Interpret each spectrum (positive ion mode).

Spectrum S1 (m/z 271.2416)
strong (>30%): 81.070 [C6H9+] 95.086 [C7H11+] 109.065 109.101 [C8H13+] 111.080 123.117 [C9H15+] 159.117 [C12H15+] 161.096 195.138 196.141 271.242 [C20H31+ precursor]
medium (5-30%): 57.070 [C4H9+] 69.070 [C5H9+] 119.086 [C9H11+]
-> Composition C20H31+; not identified further. This ion alone may not settle the call. Elutes at 3.9 min.

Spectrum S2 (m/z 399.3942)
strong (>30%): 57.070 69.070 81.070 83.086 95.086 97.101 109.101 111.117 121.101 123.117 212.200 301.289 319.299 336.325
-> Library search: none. Formula candidates: C24H51N2O2+ (90% of fragment height). The first would be C24H50N2O2 as [M+H]+. If C24H51N2O2+: peaks explained: 336.325 C22H42NO+, 212.200 C13H26NO+, 123.117 C9H15+, 121.101 C9H13+, 111.117 C8H15+, 109.101 C8H13+, 97.101 C7H13+, 95.086 C7H11+, 83.086 C6H11+, 81.070 C6H9+, 69.070 C5H9+, 57.070 C4H9+. Elutes at 5.4 min.

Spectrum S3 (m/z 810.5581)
strong (>30%): 87.044 [C4H7O2+] 89.060 [C4H9O2+] 133.086 [C6H13O3+]
medium (5-30%): 57.070 [C4H9+] 71.086 [C5H11+] 85.101 [C6H13+] 121.065 [C8H9O+] 131.070 [C6H11O3+] 147.081 [C10H11O+] 175.097 [C8H15O4+] 177.113 [C8H17O4+] 247.205 [C17H27O+] 291.232 [C19H31O2+]
weak (<5%): 165.091
-> Tentatively CCCCCCCCCc1ccc(OCCOCCOCCOCCOCCOCCOCCOCCOCCOCCOCCOCCOCCO)cc1 or a related isomer (C41H76O14, [M+NH4]+). Elutes at 4.7 min.
Chance of each structure for C41H76O14 [M+NH4]+: CCCCCCCCCc1ccc(OCCOCCOCCOCCOCCOCCOCCOCCOCCOCCOCCOCCOCCO)cc1 (23%); CCCCCCC(C)(C)c1ccc(OCCOCCOCCOCCOCCOCCOCCOCCOCCOCCOCCOCCOCCO)cc1 (5%); CCC(C)CCC(CC)c1ccc(OCCOCCOCCOCCOCCOCCOCCOCCOCCOCCOCCOCCOCCO)cc1 (5%); CCCCCC(C)(CC)c1ccc(OCCOCCOCCOCCOCCOCCOCCOCCOCCOCCOCCOCCOCCO)cc1 (3%); other (64%)

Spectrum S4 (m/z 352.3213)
strong (>30%): 57.070 [C4H9+] 67.055 [C5H7+] 69.070 [C5H9+] 81.070 [C6H9+] 93.070 [C7H9+] 95.086 [C7H11+] 109.101 [C8H13+] 121.101 [C9H13+] 123.117 [C9H15+] 135.117 [C10H15+] 317.284 [C22H37O+] 335.293 [C22H39O2+]
medium (5-30%): 83.086 [C6H11+] 107.086 [C8H11+]
-> Ion C22H42NO2+, likely [M+NH4]+ of C22H38O2; structure open. Elutes at 4.1 min.

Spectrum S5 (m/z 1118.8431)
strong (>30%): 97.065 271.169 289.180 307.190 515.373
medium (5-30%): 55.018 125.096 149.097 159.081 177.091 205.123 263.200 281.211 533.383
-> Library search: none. No confident formula. By mass alone: 149.097 C10H13O+, 125.096 C8H13O+, 97.065 C6H9O+, 55.018 C3H3O+. Elutes at 6.4 min.

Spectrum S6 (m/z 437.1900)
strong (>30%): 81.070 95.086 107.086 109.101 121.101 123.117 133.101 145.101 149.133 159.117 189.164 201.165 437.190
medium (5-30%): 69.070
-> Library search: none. Formula candidates: C33H25O+ (96% of fragment height); C25H29N2O3S+ (100% of fragment height). By mass alone: 159.117 C12H15+, 149.133 C11H17+, 145.101 C11H13+, 133.101 C10H13+, 123.117 C9H15+, 121.101 C9H13+, 109.101 C8H13+, 107.086 C8H11+, 95.086 C7H11+, 81.070 C6H9+, 69.070 C5H9+. Elutes at 4.3 min.

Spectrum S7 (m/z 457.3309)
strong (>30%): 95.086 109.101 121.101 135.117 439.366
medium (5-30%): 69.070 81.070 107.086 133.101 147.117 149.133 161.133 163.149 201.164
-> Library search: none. No confident formula. By mass alone: 163.149 C12H19+, 149.133 C11H17+, 147.117 C11H15+, 135.117 C10H15+, 133.101 C10H13+, 121.101 C9H13+, 109.101 C8H13+, 107.086 C8H11+, 95.086 C7H11+, 81.070 C6H9+, 69.070 C5H9+. Elutes at 5.1 min.

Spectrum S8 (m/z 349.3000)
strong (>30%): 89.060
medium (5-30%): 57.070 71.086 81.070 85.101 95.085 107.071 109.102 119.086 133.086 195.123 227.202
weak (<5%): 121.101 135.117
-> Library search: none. No confident formula. By mass alone: 133.086 C6H13O3+, 119.086 C9H11+, 109.102 C8H13+, 107.071 C4H11O3+, 95.085 C7H11+, 89.060 C4H9O2+, 85.101 C6H13+, 81.070 C6H9+, 71.086 C5H11+, 57.070 C4H9+. Possible markers: 133.086 (polyethylene glycol unit), 89.060 (polyethylene glycol unit). Elutes at 4.7 min.

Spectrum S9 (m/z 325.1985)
strong (>30%): 325.199 [C16H30NaO5+ precursor]
medium (5-30%): 57.070 [C4H9+] 69.070 [C5H9+] 80.948 81.070 [C6H9+] 83.086 [C6H11+] 95.086 [C7H11+] 97.101 [C7H13+] 109.101 [C8H13+] 121.101 [C9H13+] 135.117 [C10H15+] 149.132 [C11H17+] 203.180 [C15H23+] 206.912
-> Ion C16H30NaO5+, likely [M+Na]+ of C16H30O5; structure open. This ion alone may not settle the call. Elutes at 5.0 min.

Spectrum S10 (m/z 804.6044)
strong (>30%): 89.060 [C4H9O2+] 133.086 [C6H13O3+]
medium (5-30%): 57.070 [C4H9+] 71.086 [C5H11+] 73.065 [C4H9O+] 85.101 [C6H13+] 87.044 [C4H7O2+] 117.091 [C6H13O2+] 177.112 [C8H17O4+]
weak (<5%): 69.070 73.029 107.070 125.132 564.749
-> Tentatively CCCCCCCCCCCCCCOCCOCCOCCOCCOCCOCCOCCOCCOCCOCCOCCOCCOCCO or a related isomer (C40H82O14, [M+NH4]+). Elutes at 5.3 min.
Chance of each structure for C40H82O14 [M+NH4]+: CCCCCCCCCCCCCCOCCOCCOCCOCCOCCOCCOCCOCCOCCOCCOCCOCCOCCO (52%); other (48%)

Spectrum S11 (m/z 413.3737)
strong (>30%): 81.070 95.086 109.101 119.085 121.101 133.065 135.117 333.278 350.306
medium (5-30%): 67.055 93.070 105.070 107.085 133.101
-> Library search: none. Formula candidates: C24H49N2O3+ (92% of fragment height). The first would be C24H48N2O3 as [M+H]+. If C24H49N2O3+: peaks explained: 350.306 C22H40NO2+, 135.117 C10H15+, 133.101 C10H13+, 133.065 C9H9O+, 121.101 C9H13+, 119.085 C9H11+, 109.101 C8H13+, 107.085 C8H11+, 105.070 C8H9+, 95.086 C7H11+, 93.070 C7H9+, 81.070 C6H9+, 67.055 C5H7+. Elutes at 4.2 min.

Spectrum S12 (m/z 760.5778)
strong (>30%): 71.086 [C5H11+] 89.060 [C4H9O2+] 133.086 [C6H13O3+]
medium (5-30%): 57.070 [C4H9+] 85.101 [C6H13+] 87.044 [C4H7O2+] 117.091 [C6H13O2+] 177.112 [C8H17O4+]
weak (<5%): 73.065 83.086 [C6H11+] 97.101 [C7H13+] 131.070 639.391 680.973
-> Tentatively CCCCCCCCCCCCCCOCCOCCOCCOCCOCCOCCOCCOCCOCCOCCOCCOCCO or a related isomer (C38H78O13, [M+NH4]+). Elutes at 5.3 min.
Chance of each structure for C38H78O13 [M+NH4]+: CCCCCCCCCCCCCCOCCOCCOCCOCCOCCOCCOCCOCCOCCOCCOCCOCCO (52%); other (48%)

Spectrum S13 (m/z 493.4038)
strong (>30%): 95.086 [C7H11+] 109.101 [C8H13+] 121.101 [C9H13+] 123.117 [C9H15+] 133.102 [C10H13+] 149.133 [C11H17+] 165.127 [C11H17O+] 167.143 [C11H19O+] 173.133 [C13H17+] 175.148 [C13H19+] 177.164 [C13H21+] 179.144 [C12H19O+] 193.159 [C13H21O+] 475.395 [C34H51O+]
-> Tentative composition C34H53O2+. Elutes at 5.7 min.

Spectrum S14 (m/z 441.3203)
strong (>30%): 71.086 [C5H11+] 89.060 121.065 [C8H9O+] 133.086 165.091 [C10H13O2+]
medium (5-30%): 57.070 [C4H9+] 85.101 [C6H13+] 93.070 [C7H9+] 95.086 [C7H11+] 109.101 [C8H13+] 119.086 [C9H11+] 147.081 [C10H11O+] 177.112 315.180 [C16H27O6+]
-> Tentatively CCCCCCCCCc1ccc(OCCOCCOCCOCCOCCO)cc1 or a related isomer (C25H44O6, [M+H]+). Elutes at 4.8 min.
Chance of each structure for C25H44O6 [M+H]+: CCCCCCCCCc1ccc(OCCOCCOCCOCCOCCO)cc1 (28%); CCCCCCC(C)(C)c1ccc(OCCOCCOCCOCCOCCO)cc1 (14%); other (58%)

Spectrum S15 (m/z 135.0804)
strong (>30%): 95.049 [C6H7O+] 107.049 [C7H7O+] 135.081 [C9H11O+ precursor]
medium (5-30%): 91.001 91.054 [C7H7+] 95.060 96.068 105.045 107.086 [C8H11+] 109.076 119.060
weak (<5%): 96.044 100.006 118.065
-> Composition C9H11O+; not identified further. This scan alone may not settle the call. Elutes at 5.1 min.

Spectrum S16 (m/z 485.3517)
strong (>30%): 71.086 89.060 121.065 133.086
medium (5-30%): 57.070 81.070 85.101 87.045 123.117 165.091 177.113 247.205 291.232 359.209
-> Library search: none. No confident formula. By mass alone: 133.086 C6H13O3+, 123.117 C9H15+, 121.065 C8H9O+, 89.060 C4H9O2+, 87.045 C4H7O2+, 85.101 C6H13+, 81.070 C6H9+, 71.086 C5H11+, 57.070 C4H9+. Possible markers: 133.086 (polyethylene glycol unit), 89.060 (polyethylene glycol unit). Elutes at 4.8 min.

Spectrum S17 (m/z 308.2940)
strong (>30%): 69.070 [C5H9+] 81.070 [C6H9+] 83.086 [C6H11+] 95.086 [C7H11+] 109.101 [C8H13+] 221.154
medium (5-30%): 57.070 [C4H9+] 97.101 [C7H13+] 121.101 [C9H13+] 123.117 [C9H15+] 147.117 [C11H15+] 163.149 [C12H19+] 291.268 [C20H35O+] 308.295 [C20H38NO+ precursor]
-> Tentative composition C20H38NO+. This spectrum alone may not be enough to confirm it. Elutes at 4.6 min.

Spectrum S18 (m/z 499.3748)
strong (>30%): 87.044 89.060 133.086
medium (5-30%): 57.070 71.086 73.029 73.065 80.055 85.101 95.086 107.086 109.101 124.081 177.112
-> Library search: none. No confident formula. By mass alone: 133.086 C6H13O3+, 109.101 C8H13+, 107.086 C8H11+, 95.086 C7H11+, 89.060 C4H9O2+, 87.044 C4H7O2+, 85.101 C6H13+, 73.065 C4H9O+, 73.029 C3H5O2+, 71.086 C5H11+, 57.070 C4H9+. Possible markers: 133.086 (polyethylene glycol unit), 89.060 (polyethylene glycol unit). Elutes at 5.2 min.

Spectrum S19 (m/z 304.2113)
strong (>30%): 91.054 [C7H7+] 113.096 [C7H13O+]
medium (5-30%): 58.066 [C3H8N+] 81.070 [C6H9+] 95.086 [C7H11+] 109.102 [C8H13+] 212.238 241.144 [C13H21O4+] 256.265
weak (<5%): 105.070 [C8H9+] 119.086 [C9H11+] 121.102 [C9H13+] 151.076 [C9H11O2+] 153.127
-> Tentative composition C15H30NO5+. This ion alone may not settle the call. Elutes at 3.8 min.

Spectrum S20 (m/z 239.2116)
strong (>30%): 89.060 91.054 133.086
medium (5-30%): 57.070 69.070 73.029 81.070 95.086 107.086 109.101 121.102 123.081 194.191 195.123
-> Tentative composition C14H27N2O+. This scan alone may not settle the call. Much of the strong signal is not assigned to this ion. Elutes at 3.6 min.

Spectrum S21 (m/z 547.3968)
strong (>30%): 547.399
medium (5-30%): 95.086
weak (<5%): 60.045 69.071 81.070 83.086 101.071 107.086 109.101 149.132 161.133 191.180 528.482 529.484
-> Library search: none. Formula candidates: C28H55N2O8+ (87% of fragment height). By mass alone: 161.133 C12H17+, 149.132 C11H17+, 109.101 C8H13+, 107.086 C8H11+, 101.071 C4H9N2O+, 95.086 C7H11+, 83.086 C6H11+, 81.070 C6H9+, 69.071 C5H9+, 60.045 C2H6NO+. Elutes at 5.1 min.

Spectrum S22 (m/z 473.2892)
strong (>30%): 81.070 [C6H9+] 95.086 [C7H11+] 109.101 [C8H13+] 119.086 [C9H11+] 133.101 [C10H13+] 279.231 [C18H31O2+]
medium (5-30%): 93.070 [C7H9+] 107.086 [C8H11+] 121.101 [C9H13+] 123.117 [C9H15+] 133.065 [C9H9O+] 135.081 [C9H11O+] 147.117 [C11H15+] 149.096 [C10H13O+]
-> Tentative composition C28H41O6+. This ion alone may not settle the call. Elutes at 4.1 min.

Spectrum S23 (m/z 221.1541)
strong (>30%): 90.977 221.154 [C14H21O2+ precursor]
medium (5-30%): 81.070 [C6H9+] 87.044 [C4H7O2+] 105.070 [C8H9+] 109.101 [C8H13+] 119.086 [C9H11+] 121.101 [C9H13+] 123.081 [C8H11O+] 147.117 [C11H15+] 161.096 [C11H13O+] 161.133 [C12H17+] 203.143 [C14H19O+] 203.180
-> Ion C14H21O2+, likely [M+H]+ of C14H20O2; structure open. Elutes at 3.6 min.
Chance of each structure for C14H20O2 [M+H]+: (4-methyl-8-methylidene-2-adamantyl) acetate, C=C1C2CC3CC1C(OC(C)=O)C(C2)C3C (11%); 4-methyl-2-(2,6,6-trimethylcyclohexen-1-yl)-2H-furan-5-one, CC1=CC(C2=C(C)CCCC2(C)C)OC1=O (6%); C=C1CC2(CC(C)CCC2C(=C)C)OC1=O (4%); C=C1CC(OC(C)=O)CCC2=C(C)CCC12 (4%); other (75%)

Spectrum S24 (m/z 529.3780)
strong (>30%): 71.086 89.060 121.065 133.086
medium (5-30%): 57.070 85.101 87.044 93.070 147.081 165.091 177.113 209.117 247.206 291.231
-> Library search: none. No confident formula. By mass alone: 133.086 C6H13O3+, 121.065 C8H9O+, 93.070 C7H9+, 89.060 C4H9O2+, 87.044 C4H7O2+, 85.101 C6H13+, 71.086 C5H11+, 57.070 C4H9+. Possible markers: 133.086 (polyethylene glycol unit), 89.060 (polyethylene glycol unit). Elutes at 4.7 min.

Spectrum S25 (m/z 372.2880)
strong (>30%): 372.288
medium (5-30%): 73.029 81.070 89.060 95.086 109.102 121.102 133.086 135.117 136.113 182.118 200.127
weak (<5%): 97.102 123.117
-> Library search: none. No confident formula. By mass alone: 136.113 C9H14N+, 135.117 C10H15+, 133.086 C6H13O3+, 123.117 C9H15+, 121.102 C9H13+, 109.102 C8H13+, 97.102 C7H13+, 95.086 C7H11+, 89.060 C4H9O2+, 81.070 C6H9+, 73.029 C3H5O2+. Possible markers: 133.086 (polyethylene glycol unit), 89.060 (polyethylene glycol unit). Elutes at 5.0 min.

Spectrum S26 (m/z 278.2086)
strong (>30%): 278.209 [C15H29NNaO2+ precursor]
medium (5-30%): 80.948 81.070 [C6H9+] 93.070 [C7H9+] 95.086 [C7H11+] 107.086 [C8H11+] 109.101 [C8H13+] 119.086 [C9H11+] 121.101 [C9H13+] 133.065 137.096 [C9H13O+] 149.023
weak (<5%): 123.117 [C9H15+] 147.116 [C11H15+]
-> Tentative composition C15H29NNaO2+. This ion alone may not settle the call. Elutes at 3.8 min.

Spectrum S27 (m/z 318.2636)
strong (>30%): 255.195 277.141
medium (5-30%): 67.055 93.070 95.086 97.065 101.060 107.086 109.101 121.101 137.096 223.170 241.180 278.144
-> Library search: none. No confident formula. By mass alone: 109.101 C8H13+, 107.086 C8H11+, 101.060 C5H9O2+, 97.065 C6H9O+, 95.086 C7H11+, 93.070 C7H9+, 67.055 C5H7+. Elutes at 3.4 min.

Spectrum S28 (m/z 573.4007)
strong (>30%): 71.086 [C5H11+] 89.060 133.086
medium (5-30%): 57.070 [C4H9+] 85.101 [C6H13+] 87.044 [C4H7O2+] 93.070 [C7H9+] 121.065 [C8H9O+] 147.081 [C10H11O+] 165.091 [C10H13O2+] 177.112 247.206 [C17H27O+] 291.231 [C19H31O2+]
weak (<5%): 107.086 [C8H11+]
-> Tentatively CCCCCCCCCc1ccc(OCCOCCOCCOCCOCCOCCOCCOCCO)cc1 or a related isomer (C31H56O9, [M+H]+). Elutes at 4.7 min.
Chance of each structure for C31H56O9 [M+H]+: CCCCCCCCCc1ccc(OCCOCCOCCOCCOCCOCCOCCOCCO)cc1 (36%); CCCCCCC(C)(C)c1ccc(OCCOCCOCCOCCOCCOCCOCCOCCO)cc1 (4%); CCCCC(CCCC)c1ccc(OCCOCCOCCOCCOCCOCCOCCOCCO)cc1 (3%); other (57%)

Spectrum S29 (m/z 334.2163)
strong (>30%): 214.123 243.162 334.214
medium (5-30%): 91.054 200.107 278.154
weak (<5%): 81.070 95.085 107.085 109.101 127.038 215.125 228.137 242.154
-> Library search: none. Formula candidates: C23H28NO+ (79% of fragment height). If C23H28NO+: fragments: 278.154 C19H20NO+, 242.154 C16H20NO+, 214.123 C14H16NO+, 200.107 C13H14NO+, 109.101 C8H13+, 107.085 C8H11+, 95.085 C7H11+, 91.054 C7H7+. Neutral losses: C4H8 to 278.154. Elutes at 3.9 min.

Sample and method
Source given for the study: environmental samples
Acquired on: Q Exactive
Preparation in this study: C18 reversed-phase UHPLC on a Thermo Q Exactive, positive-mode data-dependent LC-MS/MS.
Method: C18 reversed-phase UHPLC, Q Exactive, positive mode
Title: EMP 500 Metabolomics
Repository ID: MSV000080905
